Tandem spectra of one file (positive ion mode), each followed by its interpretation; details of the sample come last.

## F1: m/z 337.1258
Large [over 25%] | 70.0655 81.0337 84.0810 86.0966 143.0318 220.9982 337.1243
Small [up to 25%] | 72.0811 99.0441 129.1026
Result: Small ions: 129.1026 C6H13N2O+, 99.0441 C5H7O2+, 86.0966 C5H12N+, 84.0810 C5H10N+, 81.0337 C5H5O+, 72.0811 C4H10N+, 70.0655 C4H8N+. Commonly read as 86.0966 (leucine or isoleucine immonium), 84.0810 (lysine or pipecolate immonium), 70.0655 (proline immonium), though other structures fit. Tentative formulas, best first: C13H17N6O5+ (score 0.31, explains 87%). RT 0.4 min.

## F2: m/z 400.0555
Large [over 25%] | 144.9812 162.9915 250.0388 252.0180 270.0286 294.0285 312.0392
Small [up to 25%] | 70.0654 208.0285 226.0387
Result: Small ions: 70.0654 C4H8N+. Commonly read as 70.0654 (proline immonium), though other structures fit. RT 0.5 min.

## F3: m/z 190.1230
Large [over 25%] | 190.1230 [C12H16NO+ precursor]
Small [up to 25%] | 69.0702 [C5H9+] 72.0811 [C4H10N+] 97.0649 [C6H9O+ (loss of C6H7N)] 100.0757 [C5H10NO+ (loss of C7H6)] 101.0598 114.0916 [C6H12NO+ (loss of C6H4)] 127.1120 130.0502 172.0969
Result: Likely formula C12H15NO ([M+H]+, ion C12H16NO+). Estimated probability 0.73. RT 0.5 min.

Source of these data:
Organism or sample type: Homo sapiens
Instrument: Q Exactive
Preparation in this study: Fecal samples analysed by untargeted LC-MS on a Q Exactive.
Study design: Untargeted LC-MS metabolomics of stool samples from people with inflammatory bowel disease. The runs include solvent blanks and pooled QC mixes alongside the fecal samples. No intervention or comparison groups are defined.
Material: feces
Clinical group: inflammatory bowel disease
Study: IBD Stool Samples Metabolomics
